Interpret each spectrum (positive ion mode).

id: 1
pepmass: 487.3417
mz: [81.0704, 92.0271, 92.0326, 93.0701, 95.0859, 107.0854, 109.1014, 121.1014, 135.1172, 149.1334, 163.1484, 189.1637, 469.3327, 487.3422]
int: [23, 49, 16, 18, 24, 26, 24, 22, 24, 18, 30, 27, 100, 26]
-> Ion C30H47O5+, likely [M+H]+ of C30H46O5; structure open. Confidence 0.75.
Fragment ions: 81.0704 C6H9+; 93.0701 C7H9+; 95.0859 C7H11+; 107.0854 C8H11+; 109.1014 C8H13+; 121.1014 C9H13+; 135.1172 C10H15+; 149.1334 C11H17+; 163.1484 C12H19+; 189.1637 C14H21+; 469.3327 C30H45O4+ (H2O lost); 487.3422 precursor

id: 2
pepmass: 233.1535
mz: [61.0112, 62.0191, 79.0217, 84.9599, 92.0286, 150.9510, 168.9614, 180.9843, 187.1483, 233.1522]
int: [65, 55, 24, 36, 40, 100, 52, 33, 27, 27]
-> Ion formula probably C15H21O2+. Much of the strong signal is not assigned to this ion.

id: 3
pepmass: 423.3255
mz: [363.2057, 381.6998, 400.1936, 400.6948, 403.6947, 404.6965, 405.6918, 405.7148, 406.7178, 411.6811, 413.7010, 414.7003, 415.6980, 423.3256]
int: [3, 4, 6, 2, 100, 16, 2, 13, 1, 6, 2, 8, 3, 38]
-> Composition C29H43O2+; not identified further. Possibly formed in the source.

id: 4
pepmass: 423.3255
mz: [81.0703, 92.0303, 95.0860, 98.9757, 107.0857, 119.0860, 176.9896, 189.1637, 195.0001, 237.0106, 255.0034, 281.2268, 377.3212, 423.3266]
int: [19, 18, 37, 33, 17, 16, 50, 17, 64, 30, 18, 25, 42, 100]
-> Composition C29H43O2+; not identified further. Possibly formed in the source. Confidence 0.95.
Fragment ions: 81.0703 C6H9+; 95.0860 C7H11+; 107.0857 C8H11+; 119.0860 C9H11+; 189.1637 C14H21+; 281.2268 C21H29+; 377.3212 C28H41+ (CH2O2 lost); 423.3266 precursor

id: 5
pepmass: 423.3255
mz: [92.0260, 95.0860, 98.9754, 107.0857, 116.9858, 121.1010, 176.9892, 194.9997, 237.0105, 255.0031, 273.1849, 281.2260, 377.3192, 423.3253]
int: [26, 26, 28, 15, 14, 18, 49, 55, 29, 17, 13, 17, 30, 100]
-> Composition C29H43O2+; not identified further. Possibly formed in the source. Confidence 0.97.
Fragment ions: 92.0260 C6H4O+•; 95.0860 C7H11+; 107.0857 C8H11+; 121.1010 C9H13+; 273.1849 C18H25O2+; 281.2260 C21H29+; 377.3192 C28H41+ (CH2O2 lost); 423.3253 precursor

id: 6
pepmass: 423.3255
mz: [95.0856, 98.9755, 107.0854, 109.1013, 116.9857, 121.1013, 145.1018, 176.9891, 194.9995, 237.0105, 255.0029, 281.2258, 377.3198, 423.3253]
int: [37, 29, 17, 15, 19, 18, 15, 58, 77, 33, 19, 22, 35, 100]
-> Composition C29H43O2+; not identified further. Possibly formed in the source. Confidence 0.97.
Fragment ions: 95.0856 C7H11+; 107.0854 C8H11+; 109.1013 C8H13+; 121.1013 C9H13+; 145.1018 C11H13+; 281.2258 C21H29+; 377.3198 C28H41+ (CH2O2 lost); 423.3253 precursor

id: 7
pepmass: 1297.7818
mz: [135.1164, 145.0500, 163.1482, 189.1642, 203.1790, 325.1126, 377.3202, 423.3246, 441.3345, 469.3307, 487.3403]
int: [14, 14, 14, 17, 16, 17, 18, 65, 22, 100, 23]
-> Ion formula probably C72H113O20+. Confidence 0.63.
Fragment ions: 135.1164 C10H15+; 145.0500 C6H9O4+; 163.1482 C12H19+; 189.1642 C14H21+; 203.1790 C15H23+; 325.1126 C12H21O10+; 377.3202 C28H41+; 423.3246 C29H43O2+; 469.3307 C30H45O4+; 487.3403 C30H47O5+

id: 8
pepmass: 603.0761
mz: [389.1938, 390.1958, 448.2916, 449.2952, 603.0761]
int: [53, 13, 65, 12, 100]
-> Composition C30H19O14+; not identified further. This scan alone may not settle the call. Much of the strong signal is not assigned to this ion.

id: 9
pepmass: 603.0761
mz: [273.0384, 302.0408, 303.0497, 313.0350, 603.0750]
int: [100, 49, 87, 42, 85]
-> Composition C30H19O14+; not identified further.

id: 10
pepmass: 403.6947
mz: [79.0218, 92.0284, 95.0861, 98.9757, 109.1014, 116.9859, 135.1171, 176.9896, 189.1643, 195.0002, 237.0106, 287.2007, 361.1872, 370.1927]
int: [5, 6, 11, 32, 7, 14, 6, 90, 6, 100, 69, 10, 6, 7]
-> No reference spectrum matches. No confident formula. Fragments with one fitting formula: 135.1171 C10H15+, 109.1014 C8H13+.

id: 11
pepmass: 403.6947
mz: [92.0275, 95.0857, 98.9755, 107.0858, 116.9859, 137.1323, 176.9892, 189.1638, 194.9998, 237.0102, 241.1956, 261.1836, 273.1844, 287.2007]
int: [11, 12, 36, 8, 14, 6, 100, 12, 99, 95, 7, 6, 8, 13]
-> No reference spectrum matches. No confident formula. Fragments with one fitting formula: 137.1323 C10H17+, 107.0858 C8H11+, 95.0857 C7H11+.

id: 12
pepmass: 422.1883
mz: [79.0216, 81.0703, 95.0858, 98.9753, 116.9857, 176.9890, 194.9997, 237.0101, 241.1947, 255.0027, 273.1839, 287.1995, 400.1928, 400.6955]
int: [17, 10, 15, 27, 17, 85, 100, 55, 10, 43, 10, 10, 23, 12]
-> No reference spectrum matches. No confident formula. Fragments with one fitting formula: 95.0858 C7H11+, 81.0703 C6H9+.

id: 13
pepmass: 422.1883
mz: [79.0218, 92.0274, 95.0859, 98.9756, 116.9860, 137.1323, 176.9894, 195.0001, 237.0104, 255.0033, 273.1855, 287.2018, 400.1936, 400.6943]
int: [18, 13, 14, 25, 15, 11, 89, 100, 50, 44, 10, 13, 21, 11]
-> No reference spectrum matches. No confident formula. Fragments with one fitting formula: 137.1323 C10H17+, 95.0859 C7H11+.

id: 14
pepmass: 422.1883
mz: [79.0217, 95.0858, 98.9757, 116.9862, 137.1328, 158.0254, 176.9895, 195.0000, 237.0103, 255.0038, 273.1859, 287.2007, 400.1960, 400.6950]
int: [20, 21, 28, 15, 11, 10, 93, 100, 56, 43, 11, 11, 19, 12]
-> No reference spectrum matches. No confident formula. Fragments with one fitting formula: 137.1328 C10H17+, 95.0858 C7H11+.

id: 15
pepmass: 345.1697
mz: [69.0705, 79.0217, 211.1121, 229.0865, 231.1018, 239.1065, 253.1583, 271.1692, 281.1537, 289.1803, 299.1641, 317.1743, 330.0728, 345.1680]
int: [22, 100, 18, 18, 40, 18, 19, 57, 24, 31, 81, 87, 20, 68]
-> Composition C20H25O5+; not identified further. Confidence 1.00.
Fragment ions: 69.0705 C5H9+; 211.1121 C15H15O+; 229.0865 C14H13O3+; 231.1018 C14H15O3+; 239.1065 C16H15O2+; 253.1583 C18H21O+ (C2H4O4 lost); 271.1692 C18H23O2+ (C2H2O3 lost); 281.1537 C19H21O2+ (CH2O2 + H2O lost); 289.1803 C18H25O3+ (C2O2 lost); 299.1641 C19H23O3+ (CH2O2 lost); 317.1743 C19H25O4+ (CO lost); 345.1680 precursor

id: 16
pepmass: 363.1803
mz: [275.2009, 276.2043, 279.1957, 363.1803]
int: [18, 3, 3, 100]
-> Ion C20H27O6+, likely [M+H]+ of C20H26O6; structure open. Confidence 0.71.
Candidates for C20H26O6 [M+H]+, with the chance of each: Enmein, C=C1C(=O)C23CC1CCC2C12COC(O)C1C(C)(C)C(O)CC2OC3=O, p=0.34; Secoisolariciresinol, COc1cc(CC(CO)C(CO)Cc2ccc(O)c(OC)c2)ccc1O, p=0.04; none of these, p=0.62
Fragment ions: 275.2009 C18H27O2+ (C2O4 lost); 279.1957 C17H27O3+ (C3O3 lost); 363.1803 precursor

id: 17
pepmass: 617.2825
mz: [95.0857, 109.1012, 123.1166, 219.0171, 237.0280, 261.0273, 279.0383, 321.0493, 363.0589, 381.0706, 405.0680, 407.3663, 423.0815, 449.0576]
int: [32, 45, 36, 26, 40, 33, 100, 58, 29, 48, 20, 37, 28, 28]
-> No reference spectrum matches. No confident formula. Fragments with one fitting formula: 123.1166 C9H15+, 109.1012 C8H13+, 95.0857 C7H11+.

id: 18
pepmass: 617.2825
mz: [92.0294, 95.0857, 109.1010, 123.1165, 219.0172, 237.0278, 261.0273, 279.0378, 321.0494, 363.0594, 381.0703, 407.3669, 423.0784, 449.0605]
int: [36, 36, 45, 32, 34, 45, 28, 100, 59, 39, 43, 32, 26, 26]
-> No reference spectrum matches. No confident formula. Fragments with one fitting formula: 123.1165 C9H15+, 109.1010 C8H13+, 95.0857 C7H11+.

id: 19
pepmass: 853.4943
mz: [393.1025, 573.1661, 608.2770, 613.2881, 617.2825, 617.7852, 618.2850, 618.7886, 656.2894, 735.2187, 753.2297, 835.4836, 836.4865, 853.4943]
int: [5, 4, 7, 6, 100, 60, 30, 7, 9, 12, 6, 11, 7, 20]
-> Ion formula probably C45H73O15+. This scan alone may not settle the call. Confidence 0.71.
Fragment ions: 393.1025 C15H21O12+; 617.2825 C29H45O14+; 835.4836 C45H71O14+ (H2O lost); 853.4943 precursor

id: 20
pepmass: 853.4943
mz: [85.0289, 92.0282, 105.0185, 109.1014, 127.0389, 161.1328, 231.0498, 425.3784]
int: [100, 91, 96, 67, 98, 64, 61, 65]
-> Ion formula probably C45H73O15+. Confidence 0.73.
Fragment ions: 85.0289 C4H5O2+; 105.0185 C3H5O4+; 109.1014 C8H13+; 127.0389 C6H7O3+; 161.1328 C12H17+; 231.0498 C9H11O7+; 425.3784 C30H49O+

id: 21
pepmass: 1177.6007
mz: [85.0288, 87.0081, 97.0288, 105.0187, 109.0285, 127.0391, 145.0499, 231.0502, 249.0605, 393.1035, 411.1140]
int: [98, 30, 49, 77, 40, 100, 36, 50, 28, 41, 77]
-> Ion formula probably C57H93O25+. Confidence 0.83.
Fragment ions: 85.0288 C4H5O2+; 87.0081 C3H3O3+; 97.0288 C5H5O2+; 105.0187 C3H5O4+; 109.0285 C6H5O2+; 127.0391 C6H7O3+; 145.0499 C6H9O4+; 231.0502 C9H11O7+; 249.0605 C9H13O8+; 393.1035 C15H21O12+; 411.1140 C15H23O13+

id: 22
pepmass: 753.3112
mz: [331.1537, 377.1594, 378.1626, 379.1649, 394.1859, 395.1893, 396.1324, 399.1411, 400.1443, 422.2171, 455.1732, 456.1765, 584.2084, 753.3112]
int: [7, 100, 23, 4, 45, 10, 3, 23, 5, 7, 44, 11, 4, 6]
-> Ion formula probably C40H49O14+. This scan alone may not settle the call.

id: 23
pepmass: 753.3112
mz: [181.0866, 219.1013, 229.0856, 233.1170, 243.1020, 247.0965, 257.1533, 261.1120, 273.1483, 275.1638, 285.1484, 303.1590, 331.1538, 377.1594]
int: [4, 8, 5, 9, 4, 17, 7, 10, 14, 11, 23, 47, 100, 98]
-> Ion formula probably C40H49O14+. Confidence 0.81.
Fragment ions: 181.0866 C10H13O3+; 219.1013 C13H15O3+; 229.0856 C14H13O3+; 233.1170 C14H17O3+; 247.0965 C14H15O4+; 257.1533 C17H21O2+; 261.1120 C15H17O4+; 273.1483 C17H21O3+; 275.1638 C17H23O3+; 285.1484 C18H21O3+; 303.1590 C18H23O4+; 331.1538 C19H23O5+; 377.1594 C20H25O7+

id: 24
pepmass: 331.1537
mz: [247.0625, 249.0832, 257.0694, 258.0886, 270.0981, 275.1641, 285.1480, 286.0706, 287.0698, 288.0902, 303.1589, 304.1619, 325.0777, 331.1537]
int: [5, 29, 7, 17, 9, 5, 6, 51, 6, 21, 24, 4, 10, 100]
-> Composition C19H23O5+; not identified further. Possibly formed in the source.

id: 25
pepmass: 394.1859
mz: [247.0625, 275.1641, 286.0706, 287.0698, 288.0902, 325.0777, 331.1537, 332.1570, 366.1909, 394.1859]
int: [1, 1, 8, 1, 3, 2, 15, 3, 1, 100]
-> Ion formula probably C20H28NO7+.

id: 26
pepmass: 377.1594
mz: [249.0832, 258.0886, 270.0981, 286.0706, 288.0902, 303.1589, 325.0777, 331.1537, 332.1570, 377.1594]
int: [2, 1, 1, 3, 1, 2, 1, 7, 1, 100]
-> Ion formula probably C20H25O7+. Confidence 0.86.
Candidates for C20H24O7 [M+H]+, with the chance of each: C=C1CC23CC1(O)CCC2C12OC(=O)C(C)(C(=O)CC1O)C2C3C(=O)OC, p=0.14; C=C1CC23CC1CCC2C1(C(=O)O)CCC(=O)C(C)(C(=O)O)C1C3C(=O)O, p=0.04; none of these, p=0.82
Fragment ions: 258.0886 C15H14O4+•; 303.1589 C18H23O4+ (C2H2O3 lost); 331.1537 C19H23O5+ (CH2O2 lost); 377.1594 precursor

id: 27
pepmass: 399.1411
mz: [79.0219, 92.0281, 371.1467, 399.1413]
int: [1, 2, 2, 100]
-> Ion formula probably C20H24NaO7+. This scan alone may not settle the call.

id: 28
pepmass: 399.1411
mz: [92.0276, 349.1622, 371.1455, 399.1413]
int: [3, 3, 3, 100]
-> Ion formula probably C20H24NaO7+.

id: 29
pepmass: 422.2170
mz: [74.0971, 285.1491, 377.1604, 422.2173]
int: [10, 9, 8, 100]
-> Ion formula probably C22H32NO7+. Confidence 0.83.
Fragment ions: 74.0971 C4H12N+; 285.1491 C18H21O3+; 377.1604 C20H25O7+ (C2H7N lost); 422.2173 precursor
